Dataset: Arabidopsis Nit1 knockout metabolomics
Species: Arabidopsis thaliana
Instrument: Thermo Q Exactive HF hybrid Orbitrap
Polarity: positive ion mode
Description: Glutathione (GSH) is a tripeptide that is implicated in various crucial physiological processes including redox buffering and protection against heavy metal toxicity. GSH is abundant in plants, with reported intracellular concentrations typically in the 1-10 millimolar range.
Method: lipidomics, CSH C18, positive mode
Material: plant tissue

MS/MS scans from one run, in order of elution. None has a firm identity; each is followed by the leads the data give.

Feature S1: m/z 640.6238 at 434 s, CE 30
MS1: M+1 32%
'95.0856' '7' "C7H11+", '264.2690' '31' "C18H34N+", '265.2529' '10' "C18H33O+", '282.2794' '40' "C18H36NO+", '300.2906' '33' "C18H38NO2+", '318.3008' '12' "C18H40NO3+", '340.3584' '14' "C22H46NO+", '604.6081' '12', '622.6141' '100' "C40H80NO3+", '640.6246' '27' "C40H82NO4+ precursor"
Annotation: Likely the lipid Cer 40:0;O3 (C40H81NO4, [M+H]+). Estimated probability 0.76.

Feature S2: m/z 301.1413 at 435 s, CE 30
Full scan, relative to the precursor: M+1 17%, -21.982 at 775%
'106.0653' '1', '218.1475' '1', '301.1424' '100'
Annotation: The ion is C16H22NaO4+. Another ion of the same compound would help confirm this.

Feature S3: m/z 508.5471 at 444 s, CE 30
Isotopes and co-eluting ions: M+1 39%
'127.1300' '1', '127.1419' '1', '256.2636' '3' "C16H34NO+", '284.2953' '2' "C18H38NO+", '508.5458' '100' "C34H70NO+ precursor"
Annotation: Tentatively N-octadecylhexadecanamide, CCCCCCCCCCCCCCCCCCNC(=O)CCCCCCCCCCCCCCC or a related isomer (C34H69NO, [M+H]+). Estimated probability 0.56.
Ranked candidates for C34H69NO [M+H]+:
  0.56 N-octadecylhexadecanamide, CCCCCCCCCCCCCCCCCCNC(=O)CCCCCCCCCCCCCCC
  0.08 N-hexadecyloctadecanamide, CCCCCCCCCCCCCCCCCC(=O)NCCCCCCCCCCCCCCCC
  0.36 other

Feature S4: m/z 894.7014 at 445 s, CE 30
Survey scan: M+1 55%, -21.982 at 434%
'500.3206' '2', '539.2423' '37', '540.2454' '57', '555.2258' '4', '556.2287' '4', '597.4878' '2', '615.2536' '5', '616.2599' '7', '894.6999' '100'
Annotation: Ion formula probably C50H97NNaO10+.

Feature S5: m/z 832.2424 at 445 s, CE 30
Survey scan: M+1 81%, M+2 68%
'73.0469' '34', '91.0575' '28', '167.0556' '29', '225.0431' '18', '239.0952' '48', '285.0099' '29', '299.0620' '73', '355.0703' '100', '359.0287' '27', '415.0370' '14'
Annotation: Reads as siloxane background ion. Estimated probability 0.95.

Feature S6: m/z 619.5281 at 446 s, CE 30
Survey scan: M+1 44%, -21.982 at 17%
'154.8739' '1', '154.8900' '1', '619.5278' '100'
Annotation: The ion is C37H72NaO5+. Another ion of the same compound would help confirm this.

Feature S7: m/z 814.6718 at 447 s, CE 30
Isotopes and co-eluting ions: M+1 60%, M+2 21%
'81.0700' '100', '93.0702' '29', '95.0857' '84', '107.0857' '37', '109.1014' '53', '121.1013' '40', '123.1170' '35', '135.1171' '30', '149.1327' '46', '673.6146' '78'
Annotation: Low-mass fragments fit 149.1327 C11H17+, 135.1171 C10H15+, 123.1170 C9H15+, 121.1013 C9H13+, 109.1014 C8H13+, 107.0857 C8H11+, 95.0857 C7H11+, 93.0702 C7H9+, 81.0700 C6H9+. Formula: undetermined. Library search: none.

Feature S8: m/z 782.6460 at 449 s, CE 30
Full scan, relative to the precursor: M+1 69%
'81.0700' '78' "C6H9+", '93.0701' '21' "C7H9+", '95.0857' '54' "C7H11+", '107.0857' '25' "C8H11+", '109.1014' '35' "C8H13+", '121.1014' '27' "C9H13+", '123.1170' '19' "C9H15+", '135.1170' '20' "C10H15+", '149.1327' '24' "C11H17+", '151.0756' '100' "C9H11O2+"
Annotation: Ion formula probably C53H84NO3+. Estimated probability 0.61.
Ranked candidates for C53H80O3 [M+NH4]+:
  0.14 CC(C)=CCCC(C)=CCCC(C)=CCCC(C)=CCCC(C)=CCCC(C)=CCCC(C)=CCCC(C)=CC(O)CC(C)=CCC1=CC(=O)C(C)=C(C)C1=O
  0.86 other

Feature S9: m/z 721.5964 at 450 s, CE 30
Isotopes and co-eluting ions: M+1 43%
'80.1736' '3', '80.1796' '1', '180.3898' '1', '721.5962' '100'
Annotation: The ion is C42H82NaO7+. Another ion of the same compound would help confirm this.

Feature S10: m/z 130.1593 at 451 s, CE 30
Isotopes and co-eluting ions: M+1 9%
'74.0966' '11' "C4H12N+", '88.1123' '55' "C5H14N+", '130.1592' '100' "C8H20N+ precursor"
Annotation: The ion is C8H20N+. Estimated probability 1.00.

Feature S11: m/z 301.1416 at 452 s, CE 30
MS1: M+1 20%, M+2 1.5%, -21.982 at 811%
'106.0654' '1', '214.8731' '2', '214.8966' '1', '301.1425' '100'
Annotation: Ion formula probably C16H22NaO4+. This scan alone may not settle the call.

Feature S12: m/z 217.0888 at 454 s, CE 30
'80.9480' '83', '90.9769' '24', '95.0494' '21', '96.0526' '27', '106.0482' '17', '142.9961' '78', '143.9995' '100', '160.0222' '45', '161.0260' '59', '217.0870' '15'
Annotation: Neutral losses: C4H8 to 161.0260. Low-mass fragments fit 95.0494 C6H7O+. Formula: undetermined. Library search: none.

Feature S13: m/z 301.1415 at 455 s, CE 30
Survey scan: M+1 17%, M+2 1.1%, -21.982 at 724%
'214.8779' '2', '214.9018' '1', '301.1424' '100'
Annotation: The ion is C16H22NaO4+. Another ion of the same compound would help confirm this.

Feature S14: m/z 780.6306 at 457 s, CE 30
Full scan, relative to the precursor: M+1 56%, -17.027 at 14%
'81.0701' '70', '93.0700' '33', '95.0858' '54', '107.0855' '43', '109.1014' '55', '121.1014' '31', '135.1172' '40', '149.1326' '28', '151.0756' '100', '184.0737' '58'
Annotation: Low-mass fragments fit 151.0756 C9H11O2+, 149.1326 C11H17+, 135.1172 C10H15+, 121.1014 C9H13+, 109.1014 C8H13+, 107.0855 C8H11+, 95.0858 C7H11+, 93.0700 C7H9+, 81.0701 C6H9+. Formula: undetermined. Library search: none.

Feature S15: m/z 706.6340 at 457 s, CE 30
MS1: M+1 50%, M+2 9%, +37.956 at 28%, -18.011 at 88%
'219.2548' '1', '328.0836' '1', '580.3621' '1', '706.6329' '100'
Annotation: The ion is C42H85NNaO5+. Another ion of the same compound would help confirm this.

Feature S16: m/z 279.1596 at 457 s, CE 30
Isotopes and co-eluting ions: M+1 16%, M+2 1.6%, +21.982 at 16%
'149.0236' '100' "C8H5O3+"
Annotation: Tentatively Dibutyl phthalate, CCCCOC(=O)c1ccccc1C(=O)OCCCC or a related isomer (C16H22O4, [M+H]+). Estimated probability 0.64.
Ranked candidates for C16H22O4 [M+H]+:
  0.48 Dibutyl phthalate, CCCCOC(=O)c1ccccc1C(=O)OCCCC
  0.07 Diisobutyl phthalate, CC(C)COC(=O)c1ccccc1C(=O)OCC(C)C
  0.05 Octyl hydrogen phthalate, CCCCCCCCOC(=O)c1ccccc1C(=O)O
  0.04 MEHP, CCCCC(CC)COC(=O)c1ccccc1C(=O)O
  0.36 other

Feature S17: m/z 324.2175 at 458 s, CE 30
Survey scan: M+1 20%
'149.0236' '100' "C8H5O3+", '205.0863' '14', '304.1995' '3'
Annotation: [M+NH4]+ of C18H26O4; probably Dipentyl phthalate, CCCCCOC(=O)c1ccccc1C(=O)OCCCCC or a near isomer. Likely class: Benzene and substituted derivatives. Estimated probability 0.83.

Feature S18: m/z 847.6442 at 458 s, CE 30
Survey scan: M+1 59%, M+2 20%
'211.8997' '1', '211.9248' '1', '465.2823' '4' "C24H42NaO7+", '847.6432' '100' "C52H88NaO7+ precursor"
Annotation: [M+Na]+ of C52H88O7; probably CCCCCC=CCC=CCCCCCCCC(=O)OCC1OC(OC2CCC3(C)C(=CCC4C3CCC3(C)C(C(C)CCC(C)C(C)C)CCC43)C2)C(O)C(O)C1O or a near isomer. Estimated probability 0.72.
Ranked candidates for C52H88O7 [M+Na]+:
  0.42 CCCCCC=CCC=CCCCCCCCC(=O)OCC1OC(OC2CCC3(C)C(=CCC4C3CCC3(C)C(C(C)CCC(C)C(C)C)CCC43)C2)C(O)C(O)C1O
  0.04 CCCCCCCC=CCCCCCCCC(=O)OCC1OC(OC2CCC3(C)C(=CCC4C3CCC3(C)C(C(C)C=CC(CC)C(C)C)CCC43)C2)C(O)C(O)C1O
  0.54 other

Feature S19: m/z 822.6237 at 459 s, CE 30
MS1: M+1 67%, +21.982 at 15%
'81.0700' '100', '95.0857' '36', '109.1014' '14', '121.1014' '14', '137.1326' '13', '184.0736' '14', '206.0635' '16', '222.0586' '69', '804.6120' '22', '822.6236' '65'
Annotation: Neutral losses: H2O to 804.6120. Low-mass fragments fit 137.1326 C10H17+, 121.1014 C9H13+, 109.1014 C8H13+, 95.0857 C7H11+, 81.0700 C6H9+. Formula: undetermined. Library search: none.

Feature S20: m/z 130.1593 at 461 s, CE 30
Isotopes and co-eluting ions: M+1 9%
'74.0967' '10' "C4H12N+", '88.1123' '53' "C5H14N+", '130.1593' '100' "C8H20N+ precursor"
Annotation: The ion is C8H20N+. Likely class: Organonitrogen compounds. Estimated probability 1.00.

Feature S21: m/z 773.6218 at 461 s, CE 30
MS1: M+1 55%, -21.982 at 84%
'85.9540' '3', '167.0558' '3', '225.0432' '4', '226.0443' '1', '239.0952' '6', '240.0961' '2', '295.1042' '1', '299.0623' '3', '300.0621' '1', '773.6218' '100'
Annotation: Ion formula probably C53H82NaO2+. Another ion of the same compound would help confirm this.

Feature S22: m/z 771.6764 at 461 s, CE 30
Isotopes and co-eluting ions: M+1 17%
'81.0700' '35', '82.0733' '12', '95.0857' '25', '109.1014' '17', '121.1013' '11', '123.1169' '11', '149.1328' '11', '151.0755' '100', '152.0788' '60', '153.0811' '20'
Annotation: Low-mass fragments fit 151.0755 C9H11O2+, 149.1328 C11H17+, 123.1169 C9H15+, 121.1013 C9H13+, 109.1014 C8H13+, 95.0857 C7H11+, 81.0700 C6H9+. Formula: undetermined. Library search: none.

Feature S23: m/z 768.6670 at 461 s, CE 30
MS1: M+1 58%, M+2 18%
'81.0700' '25' "C6H9+", '95.0857' '21' "C7H11+", '107.0857' '7' "C8H11+", '109.1013' '14' "C8H13+", '121.1014' '10' "C9H13+", '123.1170' '10' "C9H15+", '135.1170' '7' "C10H15+", '149.1328' '10' "C11H17+", '151.0755' '100' "C9H11O2+", '191.1069' '9' "C12H15O2+"
Annotation: Ion C53H86NO2+, likely [M+NH4]+ of C53H82O2; structure open. Estimated probability 0.75.
Ranked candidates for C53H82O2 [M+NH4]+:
  0.25 plastochromanol 8, CC(C)=CCCC(C)=CCCC(C)=CCCC(C)=CCCC(C)=CCCC(C)=CCCC(C)=CCCC(C)=CCCC1(C)CCc2cc(O)c(C)c(C)c2O1
  0.22 plastoquinol-9, CC(C)=CCCC(C)=CCCC(C)=CCCC(C)=CCCC(C)=CCCC(C)=CCCC(C)=CCCC(C)=CCCC(C)=CCc1cc(O)c(C)c(C)c1O
  0.53 other

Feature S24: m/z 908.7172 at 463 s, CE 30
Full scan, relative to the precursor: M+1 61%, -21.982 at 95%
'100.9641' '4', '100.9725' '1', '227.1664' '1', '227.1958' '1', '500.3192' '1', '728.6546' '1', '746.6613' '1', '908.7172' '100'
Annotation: The ion is C51H99NNaO10+.

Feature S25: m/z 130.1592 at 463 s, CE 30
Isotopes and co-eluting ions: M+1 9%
'74.0966' '11' "C4H12N+", '88.1122' '52' "C5H14N+", '130.1592' '100' "C8H20N+ precursor"
Annotation: The ion is C8H20N+. Likely class: Organonitrogen compounds. Estimated probability 1.00.

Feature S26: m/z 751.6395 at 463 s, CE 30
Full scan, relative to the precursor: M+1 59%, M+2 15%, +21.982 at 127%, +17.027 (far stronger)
'81.0700' '26' "C6H9+", '95.0856' '28' "C7H11+", '109.1013' '22' "C8H13+", '121.1014' '13' "C9H13+", '123.1169' '14' "C9H15+", '135.1169' '13' "C10H15+", '149.1327' '16' "C11H17+", '151.0755' '100' "C9H11O2+", '191.1068' '18' "C12H15O2+", '751.6358' '55' "C53H83O2+ precursor"
Annotation: Ion formula probably C53H83O2+. Estimated probability 0.76.
Ranked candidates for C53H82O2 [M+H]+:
  0.08 plastochromanol 8, CC(C)=CCCC(C)=CCCC(C)=CCCC(C)=CCCC(C)=CCCC(C)=CCCC(C)=CCCC(C)=CCCC1(C)CCc2cc(O)c(C)c(C)c2O1
  0.08 plastoquinol-9, CC(C)=CCCC(C)=CCCC(C)=CCCC(C)=CCCC(C)=CCCC(C)=CCCC(C)=CCCC(C)=CCCC(C)=CCc1cc(O)c(C)c(C)c1O
  0.84 other

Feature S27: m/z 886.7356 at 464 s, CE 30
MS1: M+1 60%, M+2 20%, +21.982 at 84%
'81.0700' '6' "C6H9+", '95.0857' '7' "C7H11+", '245.2270' '5' "C18H29+", '262.2533' '31' "C18H32N+", '263.2376' '6' "C18H31O+", '280.2640' '29' "C18H34NO+", '298.2748' '13' "C18H36NO2+", '688.6611' '16' "C45H86NO3+", '706.6719' '100' "C45H88NO4+", '724.6823' '40' "C45H90NO5+"
Annotation: A weak lead: HexCer 45:1;O4, C51H99NO10, [M+H]+. Estimated probability 0.63.

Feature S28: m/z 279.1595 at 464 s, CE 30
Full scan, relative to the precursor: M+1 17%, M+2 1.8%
'149.0236' '100' "C8H5O3+"
Annotation: Tentatively Dibutyl phthalate, CCCCOC(=O)c1ccccc1C(=O)OCCCC or a related isomer (C16H22O4, [M+H]+). Likely class: Benzene and substituted derivatives. Estimated probability 0.64.
Ranked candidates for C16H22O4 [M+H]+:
  0.48 Dibutyl phthalate, CCCCOC(=O)c1ccccc1C(=O)OCCCC
  0.07 Diisobutyl phthalate, CC(C)COC(=O)c1ccccc1C(=O)OCC(C)C
  0.05 Octyl hydrogen phthalate, CCCCCCCCOC(=O)c1ccccc1C(=O)O
  0.04 MEHP, CCCCC(CC)COC(=O)c1ccccc1C(=O)O
  0.36 other

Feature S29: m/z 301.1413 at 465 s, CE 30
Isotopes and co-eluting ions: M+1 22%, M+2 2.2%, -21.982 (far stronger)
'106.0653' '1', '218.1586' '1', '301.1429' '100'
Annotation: Ion formula probably C16H22NaO4+. This scan alone may not settle the call.

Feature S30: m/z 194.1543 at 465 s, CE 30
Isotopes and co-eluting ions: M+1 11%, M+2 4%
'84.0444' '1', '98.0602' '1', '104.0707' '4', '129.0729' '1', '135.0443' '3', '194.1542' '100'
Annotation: Ion formula probably C12H20NO+. This spectrum alone may not be enough to confirm it.

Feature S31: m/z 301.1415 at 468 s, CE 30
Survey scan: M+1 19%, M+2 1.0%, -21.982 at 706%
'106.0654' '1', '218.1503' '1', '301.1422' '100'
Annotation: The ion is C16H22NaO4+. Another ion of the same compound would help confirm this.

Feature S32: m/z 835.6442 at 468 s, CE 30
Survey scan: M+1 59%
'208.8997' '1', '208.9249' '1', '439.2698' '1' "C24H39O7+", '441.2835' '3' "C22H42NaO7+", '835.6435' '100' "C51H88NaO7+ precursor"
Annotation: Tentatively 16:0-Glc-Stigmasterol, CCCCCCCCCCCCCCCC(=O)OCC1OC(OC2CCC3(C)C(=CCC4C3CCC3(C)C(C(C)C=CC(CC)C(C)C)CCC43)C2)C(O)C(O)C1O or a related isomer (C51H88O7, [M+Na]+). Estimated probability 0.56.

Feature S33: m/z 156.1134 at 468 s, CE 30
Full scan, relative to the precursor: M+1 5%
'84.0809' '14' "C5H10N+", '111.0918' '100' "C6H11N2+", '112.0759' '6' "C6H10NO+", '156.1134' '16' "C7H14N3O+ precursor"
Annotation: Ion C7H14N3O+, likely [M+H]+ of C7H13N3O; structure open. Likely class: Carboxylic acids and derivatives. Estimated probability 0.71.

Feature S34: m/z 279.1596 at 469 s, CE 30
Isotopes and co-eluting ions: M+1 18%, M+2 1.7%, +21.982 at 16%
'149.0236' '100' "C8H5O3+"
Annotation: Tentatively Dibutyl phthalate, CCCCOC(=O)c1ccccc1C(=O)OCCCC or a related isomer (C16H22O4, [M+H]+). Likely class: Benzene and substituted derivatives. Estimated probability 0.63.
Ranked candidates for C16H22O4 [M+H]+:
  0.48 Dibutyl phthalate, CCCCOC(=O)c1ccccc1C(=O)OCCCC
  0.08 Diisobutyl phthalate, CC(C)COC(=O)c1ccccc1C(=O)OCC(C)C
  0.05 Octyl hydrogen phthalate, CCCCCCCCOC(=O)c1ccccc1C(=O)O
  0.04 MEHP, CCCCC(CC)COC(=O)c1ccccc1C(=O)O
  0.35 other
